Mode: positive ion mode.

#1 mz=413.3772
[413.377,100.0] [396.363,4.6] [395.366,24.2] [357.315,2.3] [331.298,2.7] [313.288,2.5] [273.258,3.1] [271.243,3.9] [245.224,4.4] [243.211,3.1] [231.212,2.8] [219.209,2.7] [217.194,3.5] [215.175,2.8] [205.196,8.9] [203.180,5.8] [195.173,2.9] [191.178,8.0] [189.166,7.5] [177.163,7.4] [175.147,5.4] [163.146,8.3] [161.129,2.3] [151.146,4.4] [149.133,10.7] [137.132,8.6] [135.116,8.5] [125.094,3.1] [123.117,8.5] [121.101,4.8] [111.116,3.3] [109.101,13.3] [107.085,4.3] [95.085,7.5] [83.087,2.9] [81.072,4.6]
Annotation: Likely formula C29H48O ([M+H]+, ion C29H49O+). Estimated probability 0.87. tR 13.2 min.
Fragment ions: 413.377 C29H49O+ (precursor) | 395.366 C29H47+ loss of H2O | 357.315 C25H41O+ loss of C4H8 | 331.298 C23H39O+ loss of C6H10 | 313.288 C23H37+ | 273.258 C20H33+ | 271.243 C20H31+ | 243.211 C18H27+ | 231.212 C17H27+ | 219.209 C16H27+ | 217.194 C16H25+ | 205.196 C15H25+ | 203.180 C15H23+ | 191.178 C14H23+ | 177.163 C13H21+ | 149.133 C11H17+ | 137.132 C10H17+ | 135.116 C10H15+ | 123.117 C9H15+ | 121.101 C9H13+ | 111.116 C8H15+ | 109.101 C8H13+ | 107.085 C8H11+ | 95.085 C7H11+ | 83.087 C6H11+

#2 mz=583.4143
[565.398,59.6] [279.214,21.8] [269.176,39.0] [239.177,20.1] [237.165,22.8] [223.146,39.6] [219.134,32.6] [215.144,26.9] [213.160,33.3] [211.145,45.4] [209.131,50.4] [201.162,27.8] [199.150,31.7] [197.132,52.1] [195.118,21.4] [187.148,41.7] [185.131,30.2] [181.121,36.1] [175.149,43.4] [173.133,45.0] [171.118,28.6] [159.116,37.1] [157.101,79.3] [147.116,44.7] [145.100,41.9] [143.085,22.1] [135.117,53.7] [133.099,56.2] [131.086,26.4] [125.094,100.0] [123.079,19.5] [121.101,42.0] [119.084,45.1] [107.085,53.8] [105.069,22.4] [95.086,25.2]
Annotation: Low-mass fragments fit 173.133 C13H17+, 147.116 C11H15+, 135.117 C10H15+, 131.086 C10H11+, 121.101 C9H13+, 107.085 C8H11+, 105.069 C8H9+, 95.086 C7H11+. No formula scored well. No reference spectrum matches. tR 13.2 min.

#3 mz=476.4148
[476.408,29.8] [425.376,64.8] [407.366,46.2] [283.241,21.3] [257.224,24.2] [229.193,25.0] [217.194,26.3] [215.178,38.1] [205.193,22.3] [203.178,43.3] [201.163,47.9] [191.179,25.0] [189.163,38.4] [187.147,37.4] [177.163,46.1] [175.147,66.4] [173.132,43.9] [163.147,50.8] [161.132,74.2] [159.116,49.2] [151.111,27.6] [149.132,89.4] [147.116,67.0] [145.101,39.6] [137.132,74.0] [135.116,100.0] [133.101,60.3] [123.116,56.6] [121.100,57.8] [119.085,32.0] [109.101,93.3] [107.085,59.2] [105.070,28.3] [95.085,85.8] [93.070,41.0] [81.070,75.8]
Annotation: Low-mass fragments fit 149.132 C11H17+, 137.132 C10H17+, 135.116 C10H15+, 119.085 C9H11+, 109.101 C8H13+, 105.070 C8H9+, 95.085 C7H11+, 93.070 C7H9+, 81.070 C6H9+. No formula scored well. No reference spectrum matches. tR 13.2 min.

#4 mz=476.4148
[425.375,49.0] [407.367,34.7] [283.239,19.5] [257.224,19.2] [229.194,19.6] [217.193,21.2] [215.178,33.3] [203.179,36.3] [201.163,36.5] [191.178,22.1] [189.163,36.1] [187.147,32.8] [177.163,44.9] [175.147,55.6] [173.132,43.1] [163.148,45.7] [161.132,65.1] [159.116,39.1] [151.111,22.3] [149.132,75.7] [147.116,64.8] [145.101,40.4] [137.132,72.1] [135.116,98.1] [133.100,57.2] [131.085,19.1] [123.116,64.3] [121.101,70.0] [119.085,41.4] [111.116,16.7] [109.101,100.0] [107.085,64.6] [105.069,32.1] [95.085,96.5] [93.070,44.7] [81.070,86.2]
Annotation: Low-mass fragments fit 163.148 C12H19+, 147.116 C11H15+, 145.101 C11H13+, 111.116 C8H15+, 109.101 C8H13+, 107.085 C8H11+, 95.085 C7H11+, 93.070 C7H9+, 81.070 C6H9+. No formula scored well. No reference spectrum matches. tR 13.2 min.

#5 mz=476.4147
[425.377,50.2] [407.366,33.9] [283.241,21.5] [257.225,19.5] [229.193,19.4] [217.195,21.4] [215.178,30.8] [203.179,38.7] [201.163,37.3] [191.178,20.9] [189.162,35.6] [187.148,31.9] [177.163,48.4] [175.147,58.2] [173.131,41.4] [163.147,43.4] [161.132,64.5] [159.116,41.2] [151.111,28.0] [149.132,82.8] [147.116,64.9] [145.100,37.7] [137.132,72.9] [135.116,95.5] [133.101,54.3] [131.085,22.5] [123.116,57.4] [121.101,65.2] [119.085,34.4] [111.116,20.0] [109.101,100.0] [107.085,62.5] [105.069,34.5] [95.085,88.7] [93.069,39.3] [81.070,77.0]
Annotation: Low-mass fragments fit 161.132 C12H17+, 159.116 C12H15+, 149.132 C11H17+, 133.101 C10H13+, 111.116 C8H15+, 109.101 C8H13+, 107.085 C8H11+, 95.085 C7H11+, 81.070 C6H9+. No formula scored well. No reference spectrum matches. tR 13.2 min.

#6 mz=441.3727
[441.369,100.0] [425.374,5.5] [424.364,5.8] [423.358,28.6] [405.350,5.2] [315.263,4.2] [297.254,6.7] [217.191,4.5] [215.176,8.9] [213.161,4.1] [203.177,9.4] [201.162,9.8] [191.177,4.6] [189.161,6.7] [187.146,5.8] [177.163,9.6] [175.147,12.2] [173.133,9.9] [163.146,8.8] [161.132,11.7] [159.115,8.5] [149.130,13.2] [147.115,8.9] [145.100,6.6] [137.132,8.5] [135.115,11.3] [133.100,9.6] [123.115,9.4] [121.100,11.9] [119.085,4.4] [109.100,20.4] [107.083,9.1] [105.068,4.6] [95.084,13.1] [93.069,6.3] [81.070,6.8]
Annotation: Ion formula C30H49O2+; adduct and structure open. This scan alone may not settle the call. tR 13.2 min.

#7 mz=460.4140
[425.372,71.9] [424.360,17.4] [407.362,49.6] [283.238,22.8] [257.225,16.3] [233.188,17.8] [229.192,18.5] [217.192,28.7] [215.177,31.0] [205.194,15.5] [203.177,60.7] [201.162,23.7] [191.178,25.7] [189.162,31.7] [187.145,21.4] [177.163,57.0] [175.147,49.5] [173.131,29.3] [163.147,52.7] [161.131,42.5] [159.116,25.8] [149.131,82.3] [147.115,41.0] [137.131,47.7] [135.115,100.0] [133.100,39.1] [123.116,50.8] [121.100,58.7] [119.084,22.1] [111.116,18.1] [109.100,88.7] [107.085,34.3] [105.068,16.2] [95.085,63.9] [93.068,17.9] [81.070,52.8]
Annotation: Tentative composition C30H54NO2+. This ion alone may not settle the call. tR 13.2 min.

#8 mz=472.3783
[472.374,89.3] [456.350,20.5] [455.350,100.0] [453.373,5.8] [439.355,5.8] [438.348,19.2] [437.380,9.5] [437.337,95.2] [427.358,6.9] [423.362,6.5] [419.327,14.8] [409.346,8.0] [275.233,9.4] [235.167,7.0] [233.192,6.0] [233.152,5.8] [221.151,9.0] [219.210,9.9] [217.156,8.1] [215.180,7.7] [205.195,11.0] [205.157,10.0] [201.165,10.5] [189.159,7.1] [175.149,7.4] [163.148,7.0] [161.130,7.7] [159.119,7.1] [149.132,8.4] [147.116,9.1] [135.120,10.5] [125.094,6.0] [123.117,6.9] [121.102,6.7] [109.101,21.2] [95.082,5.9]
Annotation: Neutral losses: NH3 to 455.350. Low-mass fragments fit 163.148 C12H19+, 123.117 C9H15+, 121.102 C9H13+, 109.101 C8H13+. No formula scored well. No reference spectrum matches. tR 13.2 min.

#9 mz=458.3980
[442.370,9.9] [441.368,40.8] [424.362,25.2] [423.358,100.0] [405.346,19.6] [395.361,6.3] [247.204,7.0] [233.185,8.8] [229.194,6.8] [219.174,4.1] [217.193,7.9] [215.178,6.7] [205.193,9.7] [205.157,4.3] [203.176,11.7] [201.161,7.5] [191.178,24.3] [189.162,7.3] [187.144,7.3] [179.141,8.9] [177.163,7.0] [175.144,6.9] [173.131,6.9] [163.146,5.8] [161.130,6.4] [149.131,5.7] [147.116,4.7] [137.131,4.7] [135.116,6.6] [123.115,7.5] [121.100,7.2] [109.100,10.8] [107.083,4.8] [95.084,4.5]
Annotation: Ion formula C30H52NO2+; adduct and structure open. This ion alone may not settle the call. tR 13.3 min.

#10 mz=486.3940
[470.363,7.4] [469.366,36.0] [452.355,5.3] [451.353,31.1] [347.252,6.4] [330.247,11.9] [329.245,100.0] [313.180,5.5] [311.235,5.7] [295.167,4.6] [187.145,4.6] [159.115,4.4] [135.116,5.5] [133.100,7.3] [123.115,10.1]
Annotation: Tentative composition C31H52NO3+. This ion alone may not settle the call. tR 13.3 min.

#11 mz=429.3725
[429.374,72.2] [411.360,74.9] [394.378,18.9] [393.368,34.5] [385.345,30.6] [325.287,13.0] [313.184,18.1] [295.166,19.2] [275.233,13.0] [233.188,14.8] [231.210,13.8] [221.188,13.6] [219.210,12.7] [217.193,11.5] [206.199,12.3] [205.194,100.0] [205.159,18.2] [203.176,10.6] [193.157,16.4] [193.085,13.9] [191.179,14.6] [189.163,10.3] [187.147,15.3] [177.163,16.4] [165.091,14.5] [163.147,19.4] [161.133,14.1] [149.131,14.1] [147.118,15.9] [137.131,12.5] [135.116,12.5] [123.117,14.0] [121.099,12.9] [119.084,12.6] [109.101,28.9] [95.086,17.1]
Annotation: Likely formula C29H48O2 ([M+H]+, ion C29H49O2+). Estimated probability 0.83. tR 13.3 min.
Fragment ions: 429.374 C29H49O2+ (precursor) | 411.360 C29H47O+ loss of H2O | 385.345 C27H45O+ loss of C2H4O | 325.287 C24H37+ | 231.210 C17H27+ | 221.188 C15H25O+ | 219.210 C16H27+ | 205.194 C15H25+ | 205.159 C14H21O+ | 191.179 C14H23+ | 189.163 C14H21+ | 187.147 C14H19+ | 177.163 C13H21+ | 165.091 C10H13O2+ | 163.147 C12H19+ | 161.133 C12H17+ | 149.131 C11H17+ | 137.131 C10H17+ | 135.116 C10H15+ | 123.117 C9H15+ | 119.084 C9H11+ | 109.101 C8H13+ | 95.086 C7H11+

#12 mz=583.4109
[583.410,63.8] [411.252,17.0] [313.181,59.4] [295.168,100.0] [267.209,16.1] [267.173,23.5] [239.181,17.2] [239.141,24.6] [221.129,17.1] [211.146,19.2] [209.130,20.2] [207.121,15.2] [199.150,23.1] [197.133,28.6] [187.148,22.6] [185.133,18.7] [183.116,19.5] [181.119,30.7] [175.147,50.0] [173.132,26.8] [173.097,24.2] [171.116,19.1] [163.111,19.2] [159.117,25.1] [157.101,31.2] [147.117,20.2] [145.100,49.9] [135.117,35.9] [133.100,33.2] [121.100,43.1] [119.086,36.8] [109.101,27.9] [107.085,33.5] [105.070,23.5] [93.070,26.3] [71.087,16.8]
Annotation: Ion formula C40H55O3+; adduct and structure open. This scan alone may not settle the call. Estimated probability 0.94. tR 13.4 min.
Fragment ions: 583.410 C40H55O3+ (precursor) | 313.181 C20H25O3+ | 295.168 C20H23O2+ | 267.209 C20H27+ | 267.173 C19H23O+ | 239.181 C18H23+ | 197.133 C15H17+ | 187.148 C14H19+ | 185.133 C14H17+ | 183.116 C14H15+ | 173.132 C13H17+ | 173.097 C12H13O+ | 171.116 C13H15+ | 163.111 C11H15O+ | 159.117 C12H15+ | 157.101 C12H13+ | 147.117 C11H15+ | 145.100 C11H13+ | 135.117 C10H15+ | 121.100 C9H13+ | 119.086 C9H11+ | 109.101 C8H13+ | 107.085 C8H11+ | 105.070 C8H9+ | 93.070 C7H9+ | 71.087 C5H11+

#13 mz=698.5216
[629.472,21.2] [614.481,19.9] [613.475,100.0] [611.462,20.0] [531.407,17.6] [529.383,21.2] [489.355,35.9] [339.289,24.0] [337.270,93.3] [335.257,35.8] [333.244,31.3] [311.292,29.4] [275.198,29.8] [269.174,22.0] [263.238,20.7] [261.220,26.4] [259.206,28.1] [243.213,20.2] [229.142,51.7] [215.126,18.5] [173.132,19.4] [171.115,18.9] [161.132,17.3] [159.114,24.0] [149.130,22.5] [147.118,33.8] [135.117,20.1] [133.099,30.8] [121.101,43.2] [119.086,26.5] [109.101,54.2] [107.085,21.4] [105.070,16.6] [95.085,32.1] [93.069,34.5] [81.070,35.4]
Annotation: Low-mass fragments fit 161.132 C12H17+, 147.118 C11H15+, 135.117 C10H15+, 121.101 C9H13+, 119.086 C9H11+, 109.101 C8H13+, 107.085 C8H11+, 105.070 C8H9+, 81.070 C6H9+. No formula scored well. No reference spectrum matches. tR 13.4 min.

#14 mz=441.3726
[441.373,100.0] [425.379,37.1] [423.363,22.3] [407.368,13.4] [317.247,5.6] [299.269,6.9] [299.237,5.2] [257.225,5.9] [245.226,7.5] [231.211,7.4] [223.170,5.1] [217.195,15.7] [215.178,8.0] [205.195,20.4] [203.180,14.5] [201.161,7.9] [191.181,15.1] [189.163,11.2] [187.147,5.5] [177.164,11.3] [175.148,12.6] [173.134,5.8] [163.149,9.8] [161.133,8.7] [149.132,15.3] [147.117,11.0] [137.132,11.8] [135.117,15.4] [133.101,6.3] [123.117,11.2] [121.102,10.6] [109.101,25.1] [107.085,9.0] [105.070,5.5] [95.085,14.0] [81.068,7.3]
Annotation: Ion formula C30H49O2+; adduct and structure open. Estimated probability 1.00. tR 13.5 min.
Fragment ions: 441.373 C30H49O2+ (precursor) | 423.363 C30H47O+ loss of H2O | 317.247 C21H33O2+ | 299.237 C21H31O+ | 257.225 C19H29+ | 245.226 C18H29+ | 231.211 C17H27+ | 223.170 C14H23O2+ | 217.195 C16H25+ | 215.178 C16H23+ | 205.195 C15H25+ | 203.180 C15H23+ | 191.181 C14H23+ | 189.163 C14H21+ | 187.147 C14H19+ | 177.164 C13H21+ | 175.148 C13H19+ | 163.149 C12H19+ | 161.133 C12H17+ | 149.132 C11H17+ | 147.117 C11H15+ | 137.132 C10H17+ | 135.117 C10H15+ | 133.101 C10H13+ | 123.117 C9H15+ | 121.102 C9H13+ | 109.101 C8H13+ | 107.085 C8H11+ | 105.070 C8H9+ | 95.085 C7H11+

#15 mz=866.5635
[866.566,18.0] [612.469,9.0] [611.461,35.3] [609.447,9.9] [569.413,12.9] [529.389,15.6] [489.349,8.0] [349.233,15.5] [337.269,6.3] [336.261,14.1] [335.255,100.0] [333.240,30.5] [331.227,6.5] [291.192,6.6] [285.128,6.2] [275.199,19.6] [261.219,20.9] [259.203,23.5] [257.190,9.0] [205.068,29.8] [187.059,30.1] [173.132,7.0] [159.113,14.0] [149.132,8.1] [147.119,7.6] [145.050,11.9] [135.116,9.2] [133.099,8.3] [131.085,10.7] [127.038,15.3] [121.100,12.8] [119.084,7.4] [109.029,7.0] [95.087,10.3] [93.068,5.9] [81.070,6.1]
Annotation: Low-mass fragments fit 95.087 C7H11+, 81.070 C6H9+. No formula scored well. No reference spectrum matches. tR 13.5 min.

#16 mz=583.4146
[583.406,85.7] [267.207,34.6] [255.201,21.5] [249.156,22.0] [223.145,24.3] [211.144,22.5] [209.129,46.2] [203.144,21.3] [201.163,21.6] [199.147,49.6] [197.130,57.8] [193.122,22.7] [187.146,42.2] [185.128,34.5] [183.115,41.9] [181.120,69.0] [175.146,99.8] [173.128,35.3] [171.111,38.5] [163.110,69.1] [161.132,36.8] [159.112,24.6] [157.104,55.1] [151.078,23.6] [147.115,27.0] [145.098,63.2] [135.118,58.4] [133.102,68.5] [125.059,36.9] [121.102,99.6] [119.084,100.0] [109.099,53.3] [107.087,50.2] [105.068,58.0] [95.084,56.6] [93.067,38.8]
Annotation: Low-mass fragments fit 133.102 C10H13+, 121.102 C9H13+, 107.087 C8H11+. No formula scored well. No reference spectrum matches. tR 13.6 min.

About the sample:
Species: Euphorbia cyparissias
Mass spectrometer: Maxis II q-TOF
Preparation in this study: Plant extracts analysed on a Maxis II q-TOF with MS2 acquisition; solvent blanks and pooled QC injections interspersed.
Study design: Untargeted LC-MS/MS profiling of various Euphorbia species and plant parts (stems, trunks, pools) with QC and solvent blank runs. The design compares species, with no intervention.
Data set: Various plant parts
